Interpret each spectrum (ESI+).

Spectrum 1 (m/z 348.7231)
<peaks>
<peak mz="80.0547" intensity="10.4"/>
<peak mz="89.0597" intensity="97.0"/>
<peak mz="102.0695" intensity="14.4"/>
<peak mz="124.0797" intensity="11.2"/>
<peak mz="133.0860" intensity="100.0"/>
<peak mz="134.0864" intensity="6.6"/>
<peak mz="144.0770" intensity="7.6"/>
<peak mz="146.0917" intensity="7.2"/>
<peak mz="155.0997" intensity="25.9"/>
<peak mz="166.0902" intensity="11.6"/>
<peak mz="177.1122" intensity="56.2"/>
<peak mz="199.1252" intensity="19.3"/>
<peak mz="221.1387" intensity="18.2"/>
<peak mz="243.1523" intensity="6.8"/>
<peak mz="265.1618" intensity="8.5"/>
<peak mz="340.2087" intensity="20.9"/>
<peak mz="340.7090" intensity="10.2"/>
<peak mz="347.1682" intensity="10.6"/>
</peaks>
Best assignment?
Low-mass fragments fit 146.0917 C5H12N3O2+, 89.0597 C4H9O2+. Retention 190 s.

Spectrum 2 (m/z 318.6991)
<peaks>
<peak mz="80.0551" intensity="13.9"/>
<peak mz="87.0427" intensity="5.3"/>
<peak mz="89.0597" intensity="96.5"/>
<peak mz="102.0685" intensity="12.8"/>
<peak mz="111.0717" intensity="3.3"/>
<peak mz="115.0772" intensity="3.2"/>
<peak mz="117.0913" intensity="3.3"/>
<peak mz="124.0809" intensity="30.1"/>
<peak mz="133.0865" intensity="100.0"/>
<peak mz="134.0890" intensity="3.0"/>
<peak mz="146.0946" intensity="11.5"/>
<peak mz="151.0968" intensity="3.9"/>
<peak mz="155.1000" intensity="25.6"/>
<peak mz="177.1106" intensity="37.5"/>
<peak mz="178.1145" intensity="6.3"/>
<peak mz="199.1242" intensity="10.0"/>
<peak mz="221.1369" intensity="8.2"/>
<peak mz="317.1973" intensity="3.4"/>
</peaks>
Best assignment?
Low-mass fragments fit 89.0597 C4H9O2+. Retention 188 s.

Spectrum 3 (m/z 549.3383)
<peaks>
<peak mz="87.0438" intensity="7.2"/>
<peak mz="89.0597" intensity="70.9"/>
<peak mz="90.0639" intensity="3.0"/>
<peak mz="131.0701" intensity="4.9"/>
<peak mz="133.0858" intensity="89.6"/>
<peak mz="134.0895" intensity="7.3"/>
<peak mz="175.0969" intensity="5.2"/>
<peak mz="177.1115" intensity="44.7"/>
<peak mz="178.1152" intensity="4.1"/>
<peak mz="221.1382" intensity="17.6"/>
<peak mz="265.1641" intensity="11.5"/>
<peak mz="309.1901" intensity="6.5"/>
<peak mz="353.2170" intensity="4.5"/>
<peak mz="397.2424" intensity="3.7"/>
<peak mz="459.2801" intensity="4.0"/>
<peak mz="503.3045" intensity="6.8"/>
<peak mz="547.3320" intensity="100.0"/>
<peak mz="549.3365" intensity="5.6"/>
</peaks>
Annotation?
Low-mass fragments fit 89.0597 C4H9O2+, 87.0438 C4H7O2+. Retention 179 s.

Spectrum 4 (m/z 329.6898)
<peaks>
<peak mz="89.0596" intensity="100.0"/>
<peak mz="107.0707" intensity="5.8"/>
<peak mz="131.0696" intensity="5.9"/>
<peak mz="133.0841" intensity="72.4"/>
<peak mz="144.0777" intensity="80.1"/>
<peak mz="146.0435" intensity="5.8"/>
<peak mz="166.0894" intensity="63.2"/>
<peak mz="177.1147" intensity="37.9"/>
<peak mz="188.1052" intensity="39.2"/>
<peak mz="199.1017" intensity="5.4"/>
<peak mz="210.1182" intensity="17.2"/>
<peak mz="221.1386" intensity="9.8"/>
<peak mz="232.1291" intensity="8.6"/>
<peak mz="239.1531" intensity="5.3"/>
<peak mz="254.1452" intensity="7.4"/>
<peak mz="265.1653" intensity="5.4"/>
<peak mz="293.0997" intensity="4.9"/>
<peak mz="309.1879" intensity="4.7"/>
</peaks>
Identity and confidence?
Low-mass fragments fit 107.0707 C4H11O3+, 89.0596 C4H9O2+. Retention 187 s.

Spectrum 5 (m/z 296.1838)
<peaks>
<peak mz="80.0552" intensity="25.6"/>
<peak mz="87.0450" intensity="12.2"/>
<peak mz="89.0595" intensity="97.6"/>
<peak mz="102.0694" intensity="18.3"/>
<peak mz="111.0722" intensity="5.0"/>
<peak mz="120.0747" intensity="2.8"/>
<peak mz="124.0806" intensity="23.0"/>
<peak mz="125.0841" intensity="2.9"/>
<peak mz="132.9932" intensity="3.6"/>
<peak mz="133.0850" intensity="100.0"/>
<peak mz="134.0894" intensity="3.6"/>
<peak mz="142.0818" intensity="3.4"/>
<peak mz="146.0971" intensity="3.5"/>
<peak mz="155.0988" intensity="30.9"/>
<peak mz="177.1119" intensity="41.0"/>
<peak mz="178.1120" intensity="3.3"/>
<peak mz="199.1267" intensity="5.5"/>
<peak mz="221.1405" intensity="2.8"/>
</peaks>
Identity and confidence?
Low-mass fragments fit 89.0595 C4H9O2+. Candidate ion formulas, none certain: C16H26NO4+ (score 0.21, explains 44%). Retention 182 s.

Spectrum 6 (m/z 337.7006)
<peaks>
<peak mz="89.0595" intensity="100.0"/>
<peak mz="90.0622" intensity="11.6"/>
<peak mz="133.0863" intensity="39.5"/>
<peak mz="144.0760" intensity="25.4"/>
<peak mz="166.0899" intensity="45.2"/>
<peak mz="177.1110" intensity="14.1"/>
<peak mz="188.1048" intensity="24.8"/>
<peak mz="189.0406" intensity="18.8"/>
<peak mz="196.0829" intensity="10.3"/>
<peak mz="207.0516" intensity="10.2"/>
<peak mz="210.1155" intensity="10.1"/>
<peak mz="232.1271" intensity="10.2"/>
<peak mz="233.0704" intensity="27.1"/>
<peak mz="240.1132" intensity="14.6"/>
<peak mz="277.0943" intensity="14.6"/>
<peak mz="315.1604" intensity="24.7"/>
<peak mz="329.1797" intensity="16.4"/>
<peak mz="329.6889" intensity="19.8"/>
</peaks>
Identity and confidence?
Low-mass fragments fit 89.0595 C4H9O2+. Retention 185 s.

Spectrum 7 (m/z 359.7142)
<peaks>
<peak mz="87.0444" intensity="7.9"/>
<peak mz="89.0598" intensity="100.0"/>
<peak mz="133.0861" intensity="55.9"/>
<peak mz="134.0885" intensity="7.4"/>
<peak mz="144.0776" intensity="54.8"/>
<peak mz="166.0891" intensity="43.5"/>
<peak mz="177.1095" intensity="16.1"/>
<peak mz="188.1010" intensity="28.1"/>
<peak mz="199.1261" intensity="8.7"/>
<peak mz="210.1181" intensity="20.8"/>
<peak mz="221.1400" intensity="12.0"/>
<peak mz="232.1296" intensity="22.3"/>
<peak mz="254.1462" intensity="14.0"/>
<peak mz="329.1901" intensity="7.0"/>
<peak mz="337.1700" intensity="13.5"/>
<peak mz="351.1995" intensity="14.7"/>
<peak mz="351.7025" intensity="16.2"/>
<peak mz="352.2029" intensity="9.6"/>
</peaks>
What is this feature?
Low-mass fragments fit 89.0598 C4H9O2+, 87.0444 C4H7O2+. Retention 191 s.

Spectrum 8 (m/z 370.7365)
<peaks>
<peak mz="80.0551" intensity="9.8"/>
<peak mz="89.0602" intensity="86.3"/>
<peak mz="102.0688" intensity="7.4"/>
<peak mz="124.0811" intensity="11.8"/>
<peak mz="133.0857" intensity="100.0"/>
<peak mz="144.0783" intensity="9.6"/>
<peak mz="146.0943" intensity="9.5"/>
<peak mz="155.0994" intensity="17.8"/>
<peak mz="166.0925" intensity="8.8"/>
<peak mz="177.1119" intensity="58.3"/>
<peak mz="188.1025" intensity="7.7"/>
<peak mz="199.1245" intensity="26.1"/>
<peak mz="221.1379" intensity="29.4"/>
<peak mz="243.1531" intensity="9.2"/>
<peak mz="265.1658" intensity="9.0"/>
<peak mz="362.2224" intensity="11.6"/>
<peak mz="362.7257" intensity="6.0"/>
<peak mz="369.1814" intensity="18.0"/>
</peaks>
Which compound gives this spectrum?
Low-mass fragments fit 89.0602 C4H9O2+. Retention 193 s.

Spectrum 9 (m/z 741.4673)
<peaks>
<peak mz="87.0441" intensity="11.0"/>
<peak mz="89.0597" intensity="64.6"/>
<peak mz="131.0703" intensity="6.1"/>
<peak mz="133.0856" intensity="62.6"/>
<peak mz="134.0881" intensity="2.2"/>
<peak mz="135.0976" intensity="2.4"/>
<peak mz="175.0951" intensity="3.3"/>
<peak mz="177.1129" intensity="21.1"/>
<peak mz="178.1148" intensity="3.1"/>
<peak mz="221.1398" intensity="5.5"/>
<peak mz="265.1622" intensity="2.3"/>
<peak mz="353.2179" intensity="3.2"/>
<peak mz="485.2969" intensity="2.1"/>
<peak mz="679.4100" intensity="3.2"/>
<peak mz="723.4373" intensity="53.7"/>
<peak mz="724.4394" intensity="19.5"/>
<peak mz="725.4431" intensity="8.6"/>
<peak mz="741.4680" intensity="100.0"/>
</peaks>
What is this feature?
Low-mass fragments fit 131.0703 C6H11O3+, 89.0597 C4H9O2+, 87.0441 C4H7O2+. Retention 193 s.

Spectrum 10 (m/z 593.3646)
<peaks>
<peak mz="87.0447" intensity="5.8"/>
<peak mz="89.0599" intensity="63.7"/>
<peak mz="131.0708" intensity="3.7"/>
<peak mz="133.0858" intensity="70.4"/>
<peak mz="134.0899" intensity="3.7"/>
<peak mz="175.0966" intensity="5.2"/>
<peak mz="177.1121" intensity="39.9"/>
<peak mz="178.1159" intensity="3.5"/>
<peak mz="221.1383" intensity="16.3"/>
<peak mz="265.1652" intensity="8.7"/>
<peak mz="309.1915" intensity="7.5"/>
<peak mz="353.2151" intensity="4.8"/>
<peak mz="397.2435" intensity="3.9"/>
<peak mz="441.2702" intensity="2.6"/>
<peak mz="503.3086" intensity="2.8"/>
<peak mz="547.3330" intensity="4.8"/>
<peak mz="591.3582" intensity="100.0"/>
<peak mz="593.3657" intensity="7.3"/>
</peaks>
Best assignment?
Low-mass fragments fit 89.0599 C4H9O2+, 87.0447 C4H7O2+. Retention 183 s.

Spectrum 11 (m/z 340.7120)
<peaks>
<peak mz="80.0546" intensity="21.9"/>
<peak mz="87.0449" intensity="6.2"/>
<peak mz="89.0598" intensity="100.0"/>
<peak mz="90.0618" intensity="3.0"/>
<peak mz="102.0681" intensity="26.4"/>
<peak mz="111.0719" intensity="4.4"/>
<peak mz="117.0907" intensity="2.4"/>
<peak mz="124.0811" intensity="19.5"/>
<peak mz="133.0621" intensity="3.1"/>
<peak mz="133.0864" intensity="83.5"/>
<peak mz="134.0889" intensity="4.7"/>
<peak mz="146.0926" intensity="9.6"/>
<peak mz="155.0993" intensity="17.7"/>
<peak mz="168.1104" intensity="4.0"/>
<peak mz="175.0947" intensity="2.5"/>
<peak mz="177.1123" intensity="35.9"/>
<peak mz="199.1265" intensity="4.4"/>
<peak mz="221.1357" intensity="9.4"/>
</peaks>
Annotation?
Low-mass fragments fit 89.0598 C4H9O2+. Retention 191 s.

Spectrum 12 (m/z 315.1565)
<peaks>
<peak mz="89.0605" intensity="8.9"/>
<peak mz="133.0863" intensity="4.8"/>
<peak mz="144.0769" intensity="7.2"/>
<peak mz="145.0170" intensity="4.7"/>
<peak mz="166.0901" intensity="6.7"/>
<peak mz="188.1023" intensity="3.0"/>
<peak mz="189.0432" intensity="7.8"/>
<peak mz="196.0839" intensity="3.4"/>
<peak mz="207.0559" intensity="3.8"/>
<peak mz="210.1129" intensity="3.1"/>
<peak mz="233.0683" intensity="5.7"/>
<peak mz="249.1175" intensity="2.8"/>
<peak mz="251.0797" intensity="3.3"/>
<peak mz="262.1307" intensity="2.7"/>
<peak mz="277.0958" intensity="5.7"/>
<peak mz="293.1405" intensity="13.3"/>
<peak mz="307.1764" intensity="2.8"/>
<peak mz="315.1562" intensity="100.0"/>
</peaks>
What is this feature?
Low-mass fragments fit 89.0605 C4H9O2+. Retention 182 s.

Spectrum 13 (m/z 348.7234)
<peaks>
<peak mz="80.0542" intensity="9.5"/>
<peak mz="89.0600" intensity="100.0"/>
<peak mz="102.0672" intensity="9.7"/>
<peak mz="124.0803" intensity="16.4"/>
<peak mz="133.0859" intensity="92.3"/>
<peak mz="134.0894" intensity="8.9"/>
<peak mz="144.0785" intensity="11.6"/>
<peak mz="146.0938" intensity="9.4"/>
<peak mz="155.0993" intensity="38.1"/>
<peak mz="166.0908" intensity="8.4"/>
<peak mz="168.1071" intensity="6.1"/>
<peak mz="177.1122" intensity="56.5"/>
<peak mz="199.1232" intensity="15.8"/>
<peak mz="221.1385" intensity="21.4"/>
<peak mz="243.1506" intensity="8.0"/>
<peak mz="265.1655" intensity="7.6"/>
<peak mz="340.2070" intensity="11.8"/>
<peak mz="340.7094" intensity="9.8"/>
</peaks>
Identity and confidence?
Low-mass fragments fit 89.0600 C4H9O2+. Retention 190 s.

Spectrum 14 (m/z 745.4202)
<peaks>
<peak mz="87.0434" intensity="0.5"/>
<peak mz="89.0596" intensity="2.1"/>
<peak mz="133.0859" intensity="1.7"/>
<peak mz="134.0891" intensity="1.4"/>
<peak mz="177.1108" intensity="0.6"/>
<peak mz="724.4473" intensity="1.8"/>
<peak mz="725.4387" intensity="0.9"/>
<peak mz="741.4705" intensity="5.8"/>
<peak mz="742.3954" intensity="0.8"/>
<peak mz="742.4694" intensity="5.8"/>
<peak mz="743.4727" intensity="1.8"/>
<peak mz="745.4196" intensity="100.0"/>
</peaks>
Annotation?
Best ion formula, uncertain: C32H66NaO17+. A better scan would help confirm this. Retention 193 s.

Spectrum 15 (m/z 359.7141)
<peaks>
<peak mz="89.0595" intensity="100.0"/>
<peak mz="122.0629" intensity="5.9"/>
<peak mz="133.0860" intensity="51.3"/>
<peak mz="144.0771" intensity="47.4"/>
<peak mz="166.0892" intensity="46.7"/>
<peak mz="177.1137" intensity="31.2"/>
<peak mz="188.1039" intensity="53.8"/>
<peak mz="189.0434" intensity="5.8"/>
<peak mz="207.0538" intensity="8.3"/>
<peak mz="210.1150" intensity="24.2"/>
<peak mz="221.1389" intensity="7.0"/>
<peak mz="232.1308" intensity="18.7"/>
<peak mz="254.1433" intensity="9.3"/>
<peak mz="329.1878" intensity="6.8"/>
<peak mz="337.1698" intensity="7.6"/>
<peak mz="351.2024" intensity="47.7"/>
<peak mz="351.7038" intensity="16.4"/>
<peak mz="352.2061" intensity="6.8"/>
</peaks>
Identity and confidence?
Low-mass fragments fit 89.0595 C4H9O2+. Retention 190 s.

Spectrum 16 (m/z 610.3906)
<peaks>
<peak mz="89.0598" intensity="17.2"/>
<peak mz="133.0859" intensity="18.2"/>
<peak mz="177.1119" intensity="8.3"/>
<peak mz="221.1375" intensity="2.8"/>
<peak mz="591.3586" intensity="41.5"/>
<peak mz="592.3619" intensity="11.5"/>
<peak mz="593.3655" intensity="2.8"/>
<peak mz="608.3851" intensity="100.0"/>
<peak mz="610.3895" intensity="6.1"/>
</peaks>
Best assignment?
Low-mass fragments fit 89.0598 C4H9O2+. Retention 181 s.

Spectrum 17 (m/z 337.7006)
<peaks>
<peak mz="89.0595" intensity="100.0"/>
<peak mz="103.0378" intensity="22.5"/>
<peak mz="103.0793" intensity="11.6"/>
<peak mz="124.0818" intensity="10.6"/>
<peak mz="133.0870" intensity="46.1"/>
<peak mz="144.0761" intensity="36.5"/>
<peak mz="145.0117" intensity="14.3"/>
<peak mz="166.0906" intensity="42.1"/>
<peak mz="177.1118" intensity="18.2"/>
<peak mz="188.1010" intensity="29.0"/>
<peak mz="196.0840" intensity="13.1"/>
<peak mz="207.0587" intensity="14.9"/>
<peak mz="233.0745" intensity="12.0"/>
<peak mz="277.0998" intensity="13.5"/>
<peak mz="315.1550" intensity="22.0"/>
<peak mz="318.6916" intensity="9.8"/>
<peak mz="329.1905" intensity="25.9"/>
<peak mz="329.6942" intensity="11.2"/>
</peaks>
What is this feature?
Low-mass fragments fit 103.0378 C4H7O3+, 89.0595 C4H9O2+. Retention 188 s.

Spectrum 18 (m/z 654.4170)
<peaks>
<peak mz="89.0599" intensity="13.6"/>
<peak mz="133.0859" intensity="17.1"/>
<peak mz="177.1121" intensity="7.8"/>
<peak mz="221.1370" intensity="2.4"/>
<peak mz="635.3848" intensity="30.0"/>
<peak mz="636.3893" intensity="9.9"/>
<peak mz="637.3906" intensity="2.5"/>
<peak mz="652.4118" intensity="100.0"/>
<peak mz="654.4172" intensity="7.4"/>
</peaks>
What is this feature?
Tentatively HO-PEG14-OH, OCCOCCOCCOCCOCCOCCOCCOCCOCCOCCOCCOCCOCCOCCO (C28H58O15, [M+NH4]+). What was isolated is the M+2 isotope of that ion. Retention 187 s.

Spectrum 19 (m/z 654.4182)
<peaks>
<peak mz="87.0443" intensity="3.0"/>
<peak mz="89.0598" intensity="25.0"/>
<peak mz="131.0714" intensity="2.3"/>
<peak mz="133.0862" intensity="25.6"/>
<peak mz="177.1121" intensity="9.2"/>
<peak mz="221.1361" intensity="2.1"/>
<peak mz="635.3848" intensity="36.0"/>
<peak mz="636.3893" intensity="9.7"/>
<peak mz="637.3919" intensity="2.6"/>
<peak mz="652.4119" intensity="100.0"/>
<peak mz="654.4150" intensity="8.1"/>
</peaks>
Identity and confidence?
[M+NH4]+ of C28H58O15, probably HO-PEG14-OH, OCCOCCOCCOCCOCCOCCOCCOCCOCCOCCOCCOCCOCCOCCO. What was isolated is the M+2 isotope of that ion. Retention 185 s.

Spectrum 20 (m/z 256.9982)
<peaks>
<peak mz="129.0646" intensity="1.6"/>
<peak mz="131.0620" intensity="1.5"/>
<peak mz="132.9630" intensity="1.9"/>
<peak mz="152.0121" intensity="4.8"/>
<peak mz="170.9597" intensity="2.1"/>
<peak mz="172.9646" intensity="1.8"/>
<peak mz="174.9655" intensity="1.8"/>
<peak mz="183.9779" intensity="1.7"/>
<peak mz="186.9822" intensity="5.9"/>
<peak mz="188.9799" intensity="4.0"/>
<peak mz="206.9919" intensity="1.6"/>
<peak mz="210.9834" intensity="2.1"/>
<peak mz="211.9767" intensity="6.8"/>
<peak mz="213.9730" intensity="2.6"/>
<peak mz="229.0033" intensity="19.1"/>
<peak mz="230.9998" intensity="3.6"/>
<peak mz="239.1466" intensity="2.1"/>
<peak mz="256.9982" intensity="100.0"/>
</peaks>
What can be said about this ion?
Precursor loses CO to 229.0033, CH3NO to 211.9767. Candidate ion formulas, none certain: C10H4F3N2OS+ (score 0.82, explains 54%). Top candidate: [M+H]+ of C10H3F3N2OS. Under C10H4F3N2OS+: assigned ions: 229.0033 C9H4F3N2S+, 186.9822 C8H2F3S+. Retention 185 s.

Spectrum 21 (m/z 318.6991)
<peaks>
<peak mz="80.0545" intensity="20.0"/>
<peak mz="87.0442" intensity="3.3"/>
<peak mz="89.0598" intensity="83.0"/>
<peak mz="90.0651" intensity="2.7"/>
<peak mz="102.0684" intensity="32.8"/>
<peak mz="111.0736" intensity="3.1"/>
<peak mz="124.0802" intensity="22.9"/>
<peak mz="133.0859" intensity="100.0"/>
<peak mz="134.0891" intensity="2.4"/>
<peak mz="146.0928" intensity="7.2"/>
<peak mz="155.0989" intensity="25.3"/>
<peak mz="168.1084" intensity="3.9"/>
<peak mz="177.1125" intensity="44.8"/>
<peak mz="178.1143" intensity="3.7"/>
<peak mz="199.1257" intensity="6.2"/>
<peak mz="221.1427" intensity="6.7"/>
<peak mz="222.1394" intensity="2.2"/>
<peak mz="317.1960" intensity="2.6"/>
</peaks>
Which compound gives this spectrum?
Low-mass fragments fit 89.0598 C4H9O2+. Retention 185 s.

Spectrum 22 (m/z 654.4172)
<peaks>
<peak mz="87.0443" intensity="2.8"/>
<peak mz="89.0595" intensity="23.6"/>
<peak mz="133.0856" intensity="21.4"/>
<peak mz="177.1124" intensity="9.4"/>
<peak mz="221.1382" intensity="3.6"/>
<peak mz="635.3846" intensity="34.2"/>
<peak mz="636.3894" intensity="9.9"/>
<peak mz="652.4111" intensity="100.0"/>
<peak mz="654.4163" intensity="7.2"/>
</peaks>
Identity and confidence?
Tentatively HO-PEG14-OH, OCCOCCOCCOCCOCCOCCOCCOCCOCCOCCOCCOCCOCCOCCO (C28H58O15, [M+NH4]+). What was isolated is the M+2 isotope of that ion. Retention 188 s.

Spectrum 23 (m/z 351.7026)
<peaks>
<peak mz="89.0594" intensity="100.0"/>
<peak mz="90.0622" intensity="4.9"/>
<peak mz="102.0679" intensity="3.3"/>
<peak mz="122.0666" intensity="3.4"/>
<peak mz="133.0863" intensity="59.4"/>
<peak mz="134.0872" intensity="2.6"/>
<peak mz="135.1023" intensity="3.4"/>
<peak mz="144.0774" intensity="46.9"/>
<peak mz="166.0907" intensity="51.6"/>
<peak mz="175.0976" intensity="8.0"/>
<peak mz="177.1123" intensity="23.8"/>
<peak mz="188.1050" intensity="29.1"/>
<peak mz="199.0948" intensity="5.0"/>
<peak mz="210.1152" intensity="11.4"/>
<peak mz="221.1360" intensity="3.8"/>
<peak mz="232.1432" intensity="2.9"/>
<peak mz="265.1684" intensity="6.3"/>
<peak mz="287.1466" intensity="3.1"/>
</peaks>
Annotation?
Low-mass fragments fit 89.0594 C4H9O2+. Retention 191 s.

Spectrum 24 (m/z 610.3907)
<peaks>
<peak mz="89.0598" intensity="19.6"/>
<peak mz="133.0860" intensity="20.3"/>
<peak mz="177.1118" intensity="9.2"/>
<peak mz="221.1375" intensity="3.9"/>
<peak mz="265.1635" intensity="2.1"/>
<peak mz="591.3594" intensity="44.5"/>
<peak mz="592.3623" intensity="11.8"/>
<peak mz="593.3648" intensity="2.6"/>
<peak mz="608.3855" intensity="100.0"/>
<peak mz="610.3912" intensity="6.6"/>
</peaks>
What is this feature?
Low-mass fragments fit 89.0598 C4H9O2+. Retention 182 s.

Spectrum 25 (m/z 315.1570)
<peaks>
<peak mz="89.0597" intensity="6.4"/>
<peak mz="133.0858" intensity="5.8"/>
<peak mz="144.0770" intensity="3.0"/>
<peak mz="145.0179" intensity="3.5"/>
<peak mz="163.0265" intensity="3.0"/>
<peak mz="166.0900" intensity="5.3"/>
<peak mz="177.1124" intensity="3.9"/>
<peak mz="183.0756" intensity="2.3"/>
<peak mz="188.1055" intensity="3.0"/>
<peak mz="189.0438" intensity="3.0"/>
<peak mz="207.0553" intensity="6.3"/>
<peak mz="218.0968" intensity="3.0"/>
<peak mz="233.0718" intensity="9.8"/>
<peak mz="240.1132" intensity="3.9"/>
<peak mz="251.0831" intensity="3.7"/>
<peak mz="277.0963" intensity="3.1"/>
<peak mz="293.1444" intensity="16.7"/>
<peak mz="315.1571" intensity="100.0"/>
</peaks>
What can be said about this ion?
Best ion formula, uncertain: C19H23O4+. A better scan would help confirm this. Retention 183 s.

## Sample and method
Organism: Homo sapiens
Mass spectrometer: maXis impact HD
Preparation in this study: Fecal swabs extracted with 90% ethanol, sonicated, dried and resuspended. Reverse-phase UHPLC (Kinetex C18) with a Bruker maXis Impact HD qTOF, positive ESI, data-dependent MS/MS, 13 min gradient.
Material: stool (fecal swab)
Method: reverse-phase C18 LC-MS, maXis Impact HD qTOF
Extract: 90% ethanol-water
Study: American Gut Phase 1 - Metabolomics
Repository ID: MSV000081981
